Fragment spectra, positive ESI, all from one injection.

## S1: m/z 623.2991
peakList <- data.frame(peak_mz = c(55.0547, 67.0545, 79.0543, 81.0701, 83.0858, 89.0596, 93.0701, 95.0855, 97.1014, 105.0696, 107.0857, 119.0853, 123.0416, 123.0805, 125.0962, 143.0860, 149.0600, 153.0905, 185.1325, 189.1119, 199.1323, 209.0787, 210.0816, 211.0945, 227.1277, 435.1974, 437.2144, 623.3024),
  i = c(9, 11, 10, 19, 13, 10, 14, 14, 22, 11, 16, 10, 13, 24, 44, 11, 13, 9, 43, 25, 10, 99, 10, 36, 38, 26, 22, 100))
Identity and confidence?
Ion formula probably C30H48NaO12+. (p = 0.58). Eluted at 3.6 min.

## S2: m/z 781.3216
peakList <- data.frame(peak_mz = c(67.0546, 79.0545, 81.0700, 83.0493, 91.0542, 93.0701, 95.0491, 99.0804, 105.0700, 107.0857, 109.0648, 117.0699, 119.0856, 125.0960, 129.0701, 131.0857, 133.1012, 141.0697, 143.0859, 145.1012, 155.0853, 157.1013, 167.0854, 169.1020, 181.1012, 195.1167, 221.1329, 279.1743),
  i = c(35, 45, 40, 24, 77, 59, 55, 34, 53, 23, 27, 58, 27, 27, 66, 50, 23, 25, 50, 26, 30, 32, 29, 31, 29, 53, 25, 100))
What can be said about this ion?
Ion C36H54NaO17+, likely [M+Na]+ of C36H54O17; structure open. Another ion of the same compound would help confirm this. (p = 0.73). Eluted at 3.6 min.

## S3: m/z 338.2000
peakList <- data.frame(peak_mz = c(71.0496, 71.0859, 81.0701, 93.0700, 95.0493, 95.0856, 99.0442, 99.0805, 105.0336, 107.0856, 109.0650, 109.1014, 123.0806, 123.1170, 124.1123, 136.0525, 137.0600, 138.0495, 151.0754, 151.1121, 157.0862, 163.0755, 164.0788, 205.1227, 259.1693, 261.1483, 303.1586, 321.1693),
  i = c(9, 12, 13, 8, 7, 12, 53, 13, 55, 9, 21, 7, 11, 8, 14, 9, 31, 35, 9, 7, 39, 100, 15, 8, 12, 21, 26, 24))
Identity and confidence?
Tentative formulas, best first: C15H32NO5S+ 0.11. Fragments with one fitting formula: 124.1123 C8H14N+, 123.1170 C9H15+, 107.0856 C8H11+, 95.0856 C7H11+, 93.0700 C7H9+, 81.0701 C6H9+, 71.0859 C5H11+, 71.0496 C4H7O+. Eluted at 3.6 min.

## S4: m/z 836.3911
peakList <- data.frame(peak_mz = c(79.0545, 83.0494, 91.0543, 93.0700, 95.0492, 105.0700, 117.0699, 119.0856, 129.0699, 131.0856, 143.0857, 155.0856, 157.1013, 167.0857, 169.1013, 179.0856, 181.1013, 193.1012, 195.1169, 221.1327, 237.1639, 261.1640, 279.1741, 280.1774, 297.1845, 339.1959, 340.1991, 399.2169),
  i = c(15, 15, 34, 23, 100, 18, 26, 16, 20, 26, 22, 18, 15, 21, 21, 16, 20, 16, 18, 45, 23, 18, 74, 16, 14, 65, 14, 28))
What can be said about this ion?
Fragments with one fitting formula: 169.1013 C13H13+, 155.0856 C12H11+, 143.0857 C11H11+, 131.0856 C10H11+, 129.0699 C10H9+, 117.0699 C9H9+, 93.0700 C7H9+, 91.0543 C7H7+. Eluted at 3.6 min.

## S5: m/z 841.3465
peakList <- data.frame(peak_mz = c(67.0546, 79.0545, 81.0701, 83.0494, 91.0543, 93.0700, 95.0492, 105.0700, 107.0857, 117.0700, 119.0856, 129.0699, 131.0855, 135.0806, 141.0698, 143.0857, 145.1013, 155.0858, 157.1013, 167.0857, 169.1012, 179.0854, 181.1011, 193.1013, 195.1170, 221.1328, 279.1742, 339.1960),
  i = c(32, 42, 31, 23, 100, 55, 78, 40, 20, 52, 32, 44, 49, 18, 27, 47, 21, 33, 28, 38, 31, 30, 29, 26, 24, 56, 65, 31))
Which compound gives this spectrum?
Fragments with one fitting formula: 143.0857 C11H11+, 131.0855 C10H11+, 129.0699 C10H9+, 117.0700 C9H9+, 105.0700 C8H9+, 93.0700 C7H9+, 91.0543 C7H7+, 79.0545 C6H7+. Eluted at 3.6 min.

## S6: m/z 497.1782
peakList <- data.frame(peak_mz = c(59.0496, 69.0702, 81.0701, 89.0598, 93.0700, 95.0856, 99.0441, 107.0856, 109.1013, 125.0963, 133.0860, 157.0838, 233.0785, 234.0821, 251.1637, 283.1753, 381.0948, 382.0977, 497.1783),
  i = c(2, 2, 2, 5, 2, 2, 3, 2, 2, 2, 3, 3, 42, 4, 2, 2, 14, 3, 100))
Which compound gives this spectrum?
Ion C25H30NaO9+, likely [M+Na]+ of C25H30O9; structure open. A better scan would help confirm this. (p = 0.83). Eluted at 3.6 min.

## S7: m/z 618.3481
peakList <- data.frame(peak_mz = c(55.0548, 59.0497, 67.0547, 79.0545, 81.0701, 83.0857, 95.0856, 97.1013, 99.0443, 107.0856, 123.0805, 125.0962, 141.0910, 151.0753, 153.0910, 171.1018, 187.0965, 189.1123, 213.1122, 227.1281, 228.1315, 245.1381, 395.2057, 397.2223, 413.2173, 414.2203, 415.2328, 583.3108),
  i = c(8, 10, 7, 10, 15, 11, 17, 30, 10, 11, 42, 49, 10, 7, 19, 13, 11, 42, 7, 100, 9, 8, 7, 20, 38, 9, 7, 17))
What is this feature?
Ion formula probably C30H52NO12+. Another ion of the same compound would help confirm this. (p = 0.54). Eluted at 3.6 min.

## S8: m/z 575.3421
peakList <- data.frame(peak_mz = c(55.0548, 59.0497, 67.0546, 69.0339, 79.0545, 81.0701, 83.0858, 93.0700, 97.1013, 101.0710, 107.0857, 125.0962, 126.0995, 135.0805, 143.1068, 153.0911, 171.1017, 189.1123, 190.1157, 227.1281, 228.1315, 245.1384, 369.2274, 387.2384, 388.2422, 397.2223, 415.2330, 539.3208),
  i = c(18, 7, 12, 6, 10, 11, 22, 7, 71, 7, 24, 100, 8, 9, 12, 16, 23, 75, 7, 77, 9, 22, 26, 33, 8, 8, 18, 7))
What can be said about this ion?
Ion formula probably C29H51O11+. Eluted at 3.6 min.

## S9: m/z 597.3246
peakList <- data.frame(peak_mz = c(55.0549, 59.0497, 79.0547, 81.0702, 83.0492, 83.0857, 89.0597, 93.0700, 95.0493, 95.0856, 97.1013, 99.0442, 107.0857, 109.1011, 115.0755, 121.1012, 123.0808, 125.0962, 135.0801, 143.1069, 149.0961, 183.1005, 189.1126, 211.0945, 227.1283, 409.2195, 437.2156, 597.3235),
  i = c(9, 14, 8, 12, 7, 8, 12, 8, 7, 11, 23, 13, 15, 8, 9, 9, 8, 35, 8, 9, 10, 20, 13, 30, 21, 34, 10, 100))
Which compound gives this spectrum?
Ion formula probably C29H50NaO11+. Eluted at 3.6 min.

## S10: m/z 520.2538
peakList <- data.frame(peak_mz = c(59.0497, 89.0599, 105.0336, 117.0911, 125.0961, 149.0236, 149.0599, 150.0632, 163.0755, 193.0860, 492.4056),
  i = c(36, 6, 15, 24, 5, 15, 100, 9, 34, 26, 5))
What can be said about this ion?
Ion formula probably C27H38NO9+. (p = 0.56). Eluted at 3.6 min.

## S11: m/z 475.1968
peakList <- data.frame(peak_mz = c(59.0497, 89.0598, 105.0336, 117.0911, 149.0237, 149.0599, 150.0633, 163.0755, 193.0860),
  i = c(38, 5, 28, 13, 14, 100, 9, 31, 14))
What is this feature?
[M+H]+ of C25H30O9; a weak lead is O=C(OCCOCCOCCOCCOCCOC(=O)c1ccccc1)C(=O)c1ccccc1 or something close to it. (p = 0.50). Eluted at 3.6 min.
Possible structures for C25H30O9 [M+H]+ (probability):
O=C(OCCOCCOCCOCCOCCOC(=O)c1ccccc1)C(=O)c1ccccc1, p=0.16
none of these, p=0.84

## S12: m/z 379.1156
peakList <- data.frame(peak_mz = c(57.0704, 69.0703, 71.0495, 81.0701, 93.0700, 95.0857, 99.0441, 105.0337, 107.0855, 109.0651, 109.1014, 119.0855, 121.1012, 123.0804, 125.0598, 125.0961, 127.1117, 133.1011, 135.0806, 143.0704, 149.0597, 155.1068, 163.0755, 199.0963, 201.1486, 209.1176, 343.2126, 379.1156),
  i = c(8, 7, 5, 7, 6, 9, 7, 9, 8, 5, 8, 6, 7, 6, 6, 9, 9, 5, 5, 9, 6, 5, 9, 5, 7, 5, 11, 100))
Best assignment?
Ion formula probably C20H20NaO6+. A better scan would help confirm this. (p = 0.83). Eluted at 3.6 min.
Possible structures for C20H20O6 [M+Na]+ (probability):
Pluviatilol, COc1cc(C2OCC3C(c4ccc5c(c4)OCO5)OCC23)ccc1O, p=0.11
none of these, p=0.89

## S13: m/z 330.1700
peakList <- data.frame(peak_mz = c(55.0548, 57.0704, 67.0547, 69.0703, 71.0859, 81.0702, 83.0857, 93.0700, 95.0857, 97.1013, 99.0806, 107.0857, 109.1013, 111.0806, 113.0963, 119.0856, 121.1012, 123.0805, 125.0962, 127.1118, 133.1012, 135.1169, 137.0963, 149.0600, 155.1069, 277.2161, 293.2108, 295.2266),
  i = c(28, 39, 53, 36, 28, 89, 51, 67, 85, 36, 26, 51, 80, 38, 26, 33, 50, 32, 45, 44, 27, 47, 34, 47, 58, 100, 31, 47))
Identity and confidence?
Fragments with one fitting formula: 121.1012 C9H13+, 109.1013 C8H13+, 107.0857 C8H11+, 95.0857 C7H11+, 93.0700 C7H9+, 83.0857 C6H11+, 81.0702 C6H9+, 67.0547 C5H7+. Eluted at 3.6 min.

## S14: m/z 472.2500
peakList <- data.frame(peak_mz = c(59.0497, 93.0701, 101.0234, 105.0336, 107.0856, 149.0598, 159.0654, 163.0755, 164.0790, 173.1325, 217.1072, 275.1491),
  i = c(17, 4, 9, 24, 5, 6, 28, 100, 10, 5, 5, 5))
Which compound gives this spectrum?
Fragments with one fitting formula: 101.0234 C4H5O3+, 59.0497 C3H7O+. Eluted at 3.6 min.

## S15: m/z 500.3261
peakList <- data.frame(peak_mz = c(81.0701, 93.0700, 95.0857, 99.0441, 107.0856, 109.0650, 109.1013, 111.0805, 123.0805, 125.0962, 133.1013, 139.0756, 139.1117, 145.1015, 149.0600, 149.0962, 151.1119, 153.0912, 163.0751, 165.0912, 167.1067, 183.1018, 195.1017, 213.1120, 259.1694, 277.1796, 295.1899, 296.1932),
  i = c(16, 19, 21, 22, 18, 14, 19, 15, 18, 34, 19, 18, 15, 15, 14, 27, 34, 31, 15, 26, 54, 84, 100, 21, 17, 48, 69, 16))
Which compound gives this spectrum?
Fragments with one fitting formula: 145.1015 C11H13+, 133.1013 C10H13+, 109.1013 C8H13+, 107.0856 C8H11+, 95.0857 C7H11+, 93.0700 C7H9+, 81.0701 C6H9+. Eluted at 3.6 min.

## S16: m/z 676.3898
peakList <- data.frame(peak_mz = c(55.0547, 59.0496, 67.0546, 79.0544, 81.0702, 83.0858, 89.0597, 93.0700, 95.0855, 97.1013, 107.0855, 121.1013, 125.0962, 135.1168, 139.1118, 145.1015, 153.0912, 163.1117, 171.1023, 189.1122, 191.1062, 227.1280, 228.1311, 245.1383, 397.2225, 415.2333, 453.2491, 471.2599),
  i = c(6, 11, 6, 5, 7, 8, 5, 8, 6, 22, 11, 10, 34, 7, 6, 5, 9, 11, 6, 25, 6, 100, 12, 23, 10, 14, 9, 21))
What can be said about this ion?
Tentative formulas, best first: C33H58NO13+ 0.20. Fragments with one fitting formula: 135.1168 C10H15+, 121.1013 C9H13+, 107.0855 C8H11+, 97.1013 C7H13+, 93.0700 C7H9+, 83.0858 C6H11+, 81.0702 C6H9+, 59.0496 C3H7O+. Eluted at 3.6 min.

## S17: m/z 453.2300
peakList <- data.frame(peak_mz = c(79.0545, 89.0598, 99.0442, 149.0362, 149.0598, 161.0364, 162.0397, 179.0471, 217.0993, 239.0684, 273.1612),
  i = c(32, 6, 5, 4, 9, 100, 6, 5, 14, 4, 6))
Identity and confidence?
Fragments with one fitting formula: 89.0598 C4H9O2+, 79.0545 C6H7+. Eluted at 3.6 min.

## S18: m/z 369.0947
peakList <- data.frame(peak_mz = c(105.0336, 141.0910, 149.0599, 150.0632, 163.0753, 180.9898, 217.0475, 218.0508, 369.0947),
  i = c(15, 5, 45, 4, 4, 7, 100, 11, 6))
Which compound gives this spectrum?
Ion C18H18NaO7+, likely [M+Na]+ of C18H18O7; structure open. Another ion of the same compound would help confirm this. (p = 0.89). Eluted at 3.6 min.

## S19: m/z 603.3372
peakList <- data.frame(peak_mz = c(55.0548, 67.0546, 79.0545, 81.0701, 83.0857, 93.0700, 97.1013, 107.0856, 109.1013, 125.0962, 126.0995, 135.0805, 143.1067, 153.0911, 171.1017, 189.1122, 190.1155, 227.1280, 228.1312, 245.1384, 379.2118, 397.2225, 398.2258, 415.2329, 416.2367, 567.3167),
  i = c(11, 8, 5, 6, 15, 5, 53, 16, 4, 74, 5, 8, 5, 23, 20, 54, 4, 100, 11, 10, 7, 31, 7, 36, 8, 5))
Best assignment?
Ion formula probably C30H51O12+. Eluted at 3.7 min.

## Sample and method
Sample origin: Homo sapiens
Mass spectrometer: Q Exactive
Run details: method: C18 reverse phase, positive ESI, Q Exactive; material: arm skin swab; time: day 6; extract: ethanol-water (9:1)
Tags: SEED, untargeted metabolomics, fecal
